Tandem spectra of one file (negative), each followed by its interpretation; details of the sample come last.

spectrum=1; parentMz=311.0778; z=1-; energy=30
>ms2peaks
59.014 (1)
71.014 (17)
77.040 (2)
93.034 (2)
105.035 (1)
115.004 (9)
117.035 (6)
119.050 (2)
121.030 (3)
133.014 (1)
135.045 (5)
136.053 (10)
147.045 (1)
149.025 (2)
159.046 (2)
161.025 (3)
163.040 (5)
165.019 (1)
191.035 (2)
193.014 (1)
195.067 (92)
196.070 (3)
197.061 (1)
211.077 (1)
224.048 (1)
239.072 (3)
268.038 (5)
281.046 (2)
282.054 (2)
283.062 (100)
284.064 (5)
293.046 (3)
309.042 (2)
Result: C14H15O8-; most likely C14H16O8 as [M-H]-. No structure assigned. Confidence 0.95. Retention time: 420 s.
Peak assignments: 195.067 C10H11O4- loss of C4H4O4 | 163.040 C9H7O3- loss of C5H8O5 | 135.045 C8H7O2- loss of C6H8O6 | 117.035 C8H5O- loss of C6H10O7 | 115.004 C4H3O4- loss of C10H12O4 | 71.014 C3H3O2-

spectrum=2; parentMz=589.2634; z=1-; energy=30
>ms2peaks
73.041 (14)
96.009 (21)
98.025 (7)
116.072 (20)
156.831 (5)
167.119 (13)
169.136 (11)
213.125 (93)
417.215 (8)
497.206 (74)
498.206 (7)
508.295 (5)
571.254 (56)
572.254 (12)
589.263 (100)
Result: Ranked ion formulas (unconfirmed): C27H37N6O9-, score 0.57. If right, neutral C27H38N6O9, [M-H]-. Under C27H37N6O9-: peaks explained: 571.254 C27H35N6O8-, 497.206 C25H29N4O7-, 417.215 C21H29N4O5-, 213.125 C10H17N2O3-, 169.136 C9H17N2O-, 167.119 C9H15N2O-, 116.072 C5H10NO2-, 98.025 C4H4NO2-, 96.009 C4H2NO2-, 73.041 C2H5N2O-. Retention time: 420 s.

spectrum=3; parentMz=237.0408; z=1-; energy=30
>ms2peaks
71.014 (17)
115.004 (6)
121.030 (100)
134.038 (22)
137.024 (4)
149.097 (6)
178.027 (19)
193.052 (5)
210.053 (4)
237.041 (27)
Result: Tentatively 2-(benzoyloxy)butanedioic acid, O=C(O)CC(OC(=O)c1ccccc1)C(=O)O or a related isomer (C11H10O6, [M-H]-). Class: Benzene and substituted derivatives. Confidence 0.50. Retention time: 421 s.
Peak assignments: 237.041 C11H9O6- precursor | 178.027 C9H6O4-• | 134.038 C8H6O2-• | 121.030 C7H5O2- loss of C4H4O4 | 115.004 C4H3O4- loss of C7H6O2 | 71.014 C3H3O2- loss of C8H6O4
Structure candidates for C11H10O6 [M-H]-, most likely first: 2-(benzoyloxy)butanedioic acid, O=C(O)CC(OC(=O)c1ccccc1)C(=O)O: 39% | not listed: 61%

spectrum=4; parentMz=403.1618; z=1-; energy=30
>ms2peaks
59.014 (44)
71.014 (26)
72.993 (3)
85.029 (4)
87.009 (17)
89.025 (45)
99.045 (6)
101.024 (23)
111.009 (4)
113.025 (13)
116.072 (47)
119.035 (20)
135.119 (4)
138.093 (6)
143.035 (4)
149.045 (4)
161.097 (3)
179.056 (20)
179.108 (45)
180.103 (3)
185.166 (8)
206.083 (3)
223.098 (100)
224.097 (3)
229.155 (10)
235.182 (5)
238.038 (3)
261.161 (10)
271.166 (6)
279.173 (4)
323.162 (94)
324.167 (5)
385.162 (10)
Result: Losses from the precursor: C6H12O6 to 223.098. Low-mass fragments fit 138.093 C8H12NO-, 116.072 C5H10NO2-, 113.025 C5H5O3-, 101.024 C4H5O3-, 99.045 C5H7O2-, 89.025 C3H5O3-, 87.009 C3H3O3-, 71.014 C3H3O2-, 59.014 C2H3O2-. Often a marker: 89.025 (lactate); isomers are possible. Retention time: 421 s.

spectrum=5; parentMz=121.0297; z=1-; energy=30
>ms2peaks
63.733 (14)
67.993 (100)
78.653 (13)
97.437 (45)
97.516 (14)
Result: Ion formula C7H5O2-; adduct and structure open. Possibly formed in the source. Some main peaks are unassigned, so the spectrum may be mixed. Retention time: 422 s.

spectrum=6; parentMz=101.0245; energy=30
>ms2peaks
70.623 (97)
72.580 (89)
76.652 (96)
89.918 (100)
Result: Best ion formula, uncertain: C4H5O3-. Possibly formed in the source. Some main peaks are unassigned, so the spectrum may be mixed. Retention time: 423 s.

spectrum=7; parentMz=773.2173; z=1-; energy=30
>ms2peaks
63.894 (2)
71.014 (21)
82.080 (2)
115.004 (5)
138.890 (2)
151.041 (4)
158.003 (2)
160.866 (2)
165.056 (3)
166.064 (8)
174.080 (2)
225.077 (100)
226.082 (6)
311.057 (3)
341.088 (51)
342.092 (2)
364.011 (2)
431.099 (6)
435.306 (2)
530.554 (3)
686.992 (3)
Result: Low-mass fragments fit 115.004 C4H3O4-, 71.014 C3H3O2-. Retention time: 427 s.

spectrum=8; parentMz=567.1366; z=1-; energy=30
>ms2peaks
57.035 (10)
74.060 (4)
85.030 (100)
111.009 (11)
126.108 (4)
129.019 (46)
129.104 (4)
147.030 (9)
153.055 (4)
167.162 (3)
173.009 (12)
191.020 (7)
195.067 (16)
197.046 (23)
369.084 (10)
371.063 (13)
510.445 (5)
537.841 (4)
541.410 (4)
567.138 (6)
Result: Best ion formula, uncertain: C25H27O15-. Confidence 0.51. Retention time: 428 s.
Peak assignments: 567.138 C25H27O15- precursor | 371.063 C15H15O11- loss of C10H12O4 | 369.084 C16H17O10- loss of C9H10O5 | 197.046 C9H9O5- | 195.067 C10H11O4- | 191.020 C6H7O7- | 173.009 C6H5O6- | 147.030 C5H7O5- | 129.019 C5H5O4- | 111.009 C5H3O3- | 85.030 C4H5O2- | 57.035 C3H5O-

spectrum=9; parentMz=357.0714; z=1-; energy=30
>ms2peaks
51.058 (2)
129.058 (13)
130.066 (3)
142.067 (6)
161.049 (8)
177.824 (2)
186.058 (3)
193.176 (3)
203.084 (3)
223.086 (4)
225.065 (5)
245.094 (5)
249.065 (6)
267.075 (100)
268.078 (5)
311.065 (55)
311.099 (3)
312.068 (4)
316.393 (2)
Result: Ranked ion formulas (unconfirmed): C15H12F3N2O5-, score 0.19. Losses from the precursor: CH2O2 to 311.065. Low-mass fragments fit 142.067 C10H8N-. Retention time: 438 s.

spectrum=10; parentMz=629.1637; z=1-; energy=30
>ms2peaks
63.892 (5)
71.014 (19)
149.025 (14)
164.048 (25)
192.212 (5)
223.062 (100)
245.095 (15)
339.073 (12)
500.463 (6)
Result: Ranked ion formulas (unconfirmed): C27H34O15P-, score 0.58. If right, neutral C27H35O15P, [M-H]-. Under C27H34O15P-: peaks explained: 339.073 C15H15O9-, 245.095 C11H18O4P-, 223.062 C11H11O5-, 149.025 C8H5O3-, 71.014 C3H3O2-. Retention time: 439 s.

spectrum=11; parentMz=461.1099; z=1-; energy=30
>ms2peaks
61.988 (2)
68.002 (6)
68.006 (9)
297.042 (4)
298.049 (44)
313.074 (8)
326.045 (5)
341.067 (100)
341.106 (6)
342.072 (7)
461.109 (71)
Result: Likely Swertiajaponin, COc1cc2oc(-c3ccc(O)c(O)c3)cc(=O)c2c(O)c1C1OC(CO)C(O)C(O)C1O or a close isomer (C22H22O11, [M-H]-). Confidence 0.76. Retention time: 443 s.
Peak assignments: 461.109 C22H21O11- precursor | 341.067 C18H13O7- loss of C4H8O4 | 298.049 C16H10O6-•

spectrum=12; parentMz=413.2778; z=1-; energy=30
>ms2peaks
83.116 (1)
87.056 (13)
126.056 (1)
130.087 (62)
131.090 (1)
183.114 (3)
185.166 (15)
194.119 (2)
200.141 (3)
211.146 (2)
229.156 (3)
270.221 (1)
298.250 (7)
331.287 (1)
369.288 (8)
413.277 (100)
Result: C20H37N4O5-; most likely C20H38N4O5 as [M-H]-. No structure assigned. Confidence 0.86. Retention time: 444 s.
Peak assignments: 413.277 C20H37N4O5- precursor | 369.288 C19H37N4O3- loss of CO2 | 298.250 C16H32N3O2- loss of C4H5NO3 | 229.156 C11H21N2O3- loss of C9H16N2O2 | 200.141 C9H18N3O2- | 185.166 C10H21N2O- | 183.114 C9H15N2O2- | 130.087 C6H12NO2- | 87.056 C3H7N2O-
Structure candidates for C20H38N4O5 [M-H]-, most likely first: CC(C)CC(NC(=O)C(NC(=O)C(CC(C)C)NC(=O)C(C)N)C(C)C)C(=O)O (in silico): 5% | CCC(C)C(NC(=O)C(C)N)C(=O)NC(C(=O)NC(CC(C)C)C(=O)O)C(C)C (in silico): 3% | CCC(C)C(NC(=O)C(NC(=O)C(NC(=O)C(C)N)C(C)CC)C(C)C)C(=O)O (in silico): 3% | not listed: 89%

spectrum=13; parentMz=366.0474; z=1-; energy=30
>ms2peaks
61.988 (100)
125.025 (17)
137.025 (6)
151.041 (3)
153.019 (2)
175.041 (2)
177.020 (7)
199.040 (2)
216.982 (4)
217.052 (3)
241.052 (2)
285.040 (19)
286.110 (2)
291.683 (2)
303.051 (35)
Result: Best ion formula, uncertain: C15H12NO10-. Confidence 0.83. Retention time: 447 s.
Peak assignments: 177.020 C9H5O4- loss of C6H7NO6 | 137.025 C7H5O3- | 125.025 C6H5O3-

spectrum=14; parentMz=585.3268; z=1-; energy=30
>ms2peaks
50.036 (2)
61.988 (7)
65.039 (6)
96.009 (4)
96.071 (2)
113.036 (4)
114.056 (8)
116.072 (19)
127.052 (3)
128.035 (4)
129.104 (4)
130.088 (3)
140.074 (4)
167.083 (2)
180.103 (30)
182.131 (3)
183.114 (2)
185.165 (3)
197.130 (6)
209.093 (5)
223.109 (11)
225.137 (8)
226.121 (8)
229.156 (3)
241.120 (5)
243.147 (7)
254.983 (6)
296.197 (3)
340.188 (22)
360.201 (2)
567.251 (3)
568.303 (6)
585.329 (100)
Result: Ranked ion formulas (unconfirmed): C26H45N6O9-, score 0.16. Low-mass fragments fit 167.083 C8H11N2O2-, 130.088 C6H12NO2-, 129.104 C6H13N2O-, 128.035 C5H6NO3-, 127.052 C5H7N2O2-, 116.072 C5H10NO2-, 114.056 C5H8NO2-, 113.036 C4H5N2O2-, 96.009 C4H2NO2-, 65.039 C5H5-. Retention time: 449 s.

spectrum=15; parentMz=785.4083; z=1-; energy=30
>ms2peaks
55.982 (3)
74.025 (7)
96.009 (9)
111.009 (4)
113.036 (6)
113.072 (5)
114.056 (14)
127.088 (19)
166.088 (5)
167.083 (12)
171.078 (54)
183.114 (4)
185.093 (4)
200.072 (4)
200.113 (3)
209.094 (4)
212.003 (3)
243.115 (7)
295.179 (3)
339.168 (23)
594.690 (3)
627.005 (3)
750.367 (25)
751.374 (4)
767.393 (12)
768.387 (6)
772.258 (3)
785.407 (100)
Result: Low-mass fragments fit 171.078 C7H11N2O3-, 167.083 C8H11N2O2-, 166.088 C9H12NO2-, 127.088 C6H11N2O-, 114.056 C5H8NO2-, 113.072 C5H9N2O-, 113.036 C4H5N2O2-, 111.009 C5H3O3-, 96.009 C4H2NO2-, 74.025 C2H4NO2-. Retention time: 453 s.

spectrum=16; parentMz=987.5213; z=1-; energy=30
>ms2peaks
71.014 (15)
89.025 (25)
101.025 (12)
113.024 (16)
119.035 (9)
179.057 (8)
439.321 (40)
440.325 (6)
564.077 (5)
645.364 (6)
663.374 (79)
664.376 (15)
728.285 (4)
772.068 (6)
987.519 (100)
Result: Low-mass fragments fit 113.024 C5H5O3-, 101.025 C4H5O3-, 89.025 C3H5O3-, 71.014 C3H3O2-. Often a marker: 113.024 (hexuronic acid or hexose fragment), 89.025 (lactate); isomers are possible. Retention time: 453 s.

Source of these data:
Mass spectrometer: Thermo Scientific Q Exactive Plus
Repository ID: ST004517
